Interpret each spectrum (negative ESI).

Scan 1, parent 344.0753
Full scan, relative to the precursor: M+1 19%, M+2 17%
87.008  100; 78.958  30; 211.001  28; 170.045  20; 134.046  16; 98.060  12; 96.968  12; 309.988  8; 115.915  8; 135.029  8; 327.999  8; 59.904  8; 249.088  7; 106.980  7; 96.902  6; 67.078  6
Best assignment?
Composition C11H19ClNO9-; not identified further. This ion alone may not settle the call. Observed at 419 s. Energy setting: 35.

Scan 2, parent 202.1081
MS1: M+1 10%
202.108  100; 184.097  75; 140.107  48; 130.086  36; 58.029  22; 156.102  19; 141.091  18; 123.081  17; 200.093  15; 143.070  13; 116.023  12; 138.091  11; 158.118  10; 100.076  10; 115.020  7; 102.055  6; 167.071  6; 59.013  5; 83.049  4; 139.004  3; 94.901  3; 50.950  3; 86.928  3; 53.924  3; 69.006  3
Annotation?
Tentative composition C9H16NO4-. Observed at 250 s. Energy setting: 35.

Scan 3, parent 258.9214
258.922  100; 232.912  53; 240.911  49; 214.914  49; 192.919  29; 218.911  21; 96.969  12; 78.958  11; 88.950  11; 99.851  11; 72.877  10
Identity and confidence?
Reads as inorganic or metal-containing ion. Observed at 701 s. Energy setting: 35.

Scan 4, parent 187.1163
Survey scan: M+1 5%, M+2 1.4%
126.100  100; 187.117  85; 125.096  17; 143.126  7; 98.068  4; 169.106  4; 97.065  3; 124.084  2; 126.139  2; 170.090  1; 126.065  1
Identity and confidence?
Tentative composition C9H16NO3-. What was isolated is the M+1 isotope of that ion. Observed at 175 s. Energy setting: 35.

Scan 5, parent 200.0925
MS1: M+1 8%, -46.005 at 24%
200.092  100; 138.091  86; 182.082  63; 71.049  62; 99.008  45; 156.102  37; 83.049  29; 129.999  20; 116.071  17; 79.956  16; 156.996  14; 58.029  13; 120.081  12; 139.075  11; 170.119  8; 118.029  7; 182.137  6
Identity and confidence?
Neutral losses: H2O to 182.082, CO2 to 156.102, C5H7NO3 to 71.049. Observed at 224 s. Energy setting: 35.

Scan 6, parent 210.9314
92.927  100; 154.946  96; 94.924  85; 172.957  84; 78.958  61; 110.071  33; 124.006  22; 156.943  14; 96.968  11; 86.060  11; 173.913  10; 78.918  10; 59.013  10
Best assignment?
Reads as inorganic or metal-containing ion. Observed at 413 s. Energy setting: 35.

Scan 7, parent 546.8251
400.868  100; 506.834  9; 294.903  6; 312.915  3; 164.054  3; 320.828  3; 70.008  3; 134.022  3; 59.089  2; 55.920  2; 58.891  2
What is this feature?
Reads as inorganic or metal-containing ion. Observed at 941 s. Energy setting: 35.

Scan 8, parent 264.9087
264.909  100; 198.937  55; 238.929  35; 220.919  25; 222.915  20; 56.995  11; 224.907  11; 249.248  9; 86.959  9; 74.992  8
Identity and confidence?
Reads as inorganic or metal-containing ion. Observed at 925 s. Energy setting: 35.

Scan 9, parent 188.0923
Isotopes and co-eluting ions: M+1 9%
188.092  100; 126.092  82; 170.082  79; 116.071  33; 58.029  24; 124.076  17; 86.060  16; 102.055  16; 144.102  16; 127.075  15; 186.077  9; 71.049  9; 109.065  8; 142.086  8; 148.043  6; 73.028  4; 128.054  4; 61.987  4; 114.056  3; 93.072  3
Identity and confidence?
Neutral losses: H2O to 170.082, CO2 to 144.102, CH2O2 + H2O to 124.076. Observed at 295 s. Energy setting: 35.

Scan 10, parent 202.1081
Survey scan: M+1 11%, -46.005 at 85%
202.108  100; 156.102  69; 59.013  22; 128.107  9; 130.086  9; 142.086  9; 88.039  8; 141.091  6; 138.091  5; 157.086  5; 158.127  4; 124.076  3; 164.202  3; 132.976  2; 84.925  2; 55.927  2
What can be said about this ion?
Neutral losses: CH2O2 to 156.102, C2H4O2 to 142.086, C2H2O3 to 128.107. Observed at 187 s. Energy setting: 35.

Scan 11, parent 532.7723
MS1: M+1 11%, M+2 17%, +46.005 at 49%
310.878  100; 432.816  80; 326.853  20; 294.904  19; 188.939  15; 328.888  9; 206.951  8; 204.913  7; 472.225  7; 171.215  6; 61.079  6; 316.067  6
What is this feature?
Reads as inorganic or metal-containing ion. Observed at 984 s. Energy setting: 35.

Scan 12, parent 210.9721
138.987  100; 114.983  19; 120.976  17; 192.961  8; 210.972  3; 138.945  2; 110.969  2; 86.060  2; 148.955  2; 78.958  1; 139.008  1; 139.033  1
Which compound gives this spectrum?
Reads as inorganic or metal-containing ion. Observed at 622 s. Energy setting: 35.

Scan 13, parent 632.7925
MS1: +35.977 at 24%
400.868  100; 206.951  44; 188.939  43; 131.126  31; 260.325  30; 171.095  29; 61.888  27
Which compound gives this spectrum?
Reads as inorganic or metal-containing ion. Observed at 957 s. Energy setting: 35.

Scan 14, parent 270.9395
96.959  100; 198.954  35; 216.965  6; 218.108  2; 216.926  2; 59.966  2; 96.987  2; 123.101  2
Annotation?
Reads as inorganic or metal-containing ion. The spectrum may be mixed. Observed at 636 s. Energy setting: 35.

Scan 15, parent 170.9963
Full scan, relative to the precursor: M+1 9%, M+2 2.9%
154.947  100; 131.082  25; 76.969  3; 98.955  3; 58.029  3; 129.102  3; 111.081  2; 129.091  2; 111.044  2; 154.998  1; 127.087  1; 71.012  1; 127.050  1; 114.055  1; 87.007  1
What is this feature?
Reads as inorganic or metal-containing ion. Observed at 374 s. Energy setting: 35.

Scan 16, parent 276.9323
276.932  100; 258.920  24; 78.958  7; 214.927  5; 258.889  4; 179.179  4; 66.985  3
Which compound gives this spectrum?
Reads as inorganic or metal-containing ion. Observed at 701 s. Energy setting: 35.

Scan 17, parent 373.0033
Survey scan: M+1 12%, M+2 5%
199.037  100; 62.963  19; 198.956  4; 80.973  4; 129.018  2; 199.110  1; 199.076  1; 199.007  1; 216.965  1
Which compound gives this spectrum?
Formula candidates: C9H15N2O8P2S- (score 0.14, explains 68%). Observed at 342 s. Energy setting: 35.

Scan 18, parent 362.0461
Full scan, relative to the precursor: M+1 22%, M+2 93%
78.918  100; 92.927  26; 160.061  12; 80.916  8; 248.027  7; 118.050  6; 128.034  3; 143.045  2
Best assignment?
Reads as inorganic or metal-containing ion. Observed at 406 s. Energy setting: 35.

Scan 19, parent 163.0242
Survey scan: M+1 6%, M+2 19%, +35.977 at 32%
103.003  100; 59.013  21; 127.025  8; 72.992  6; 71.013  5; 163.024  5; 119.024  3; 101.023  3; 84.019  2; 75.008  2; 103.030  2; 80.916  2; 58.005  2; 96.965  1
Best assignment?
Composition C5H7O6-; not identified further. Observed at 410 s. Energy setting: 35.

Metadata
Organism or sample type: Mus musculus
MS platform: Thermo Q Exactive Orbitrap
Preparation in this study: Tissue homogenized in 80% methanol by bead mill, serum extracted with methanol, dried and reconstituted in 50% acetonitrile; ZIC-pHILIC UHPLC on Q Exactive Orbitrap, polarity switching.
Sample metadata: treatment: 13C-glucose infusion of dam for 3 hours; health: diabetic pregnancy (hyperglycemic); time: embryonic day 10; material: fetal heart; genotype: Akita diabetic dam
Study: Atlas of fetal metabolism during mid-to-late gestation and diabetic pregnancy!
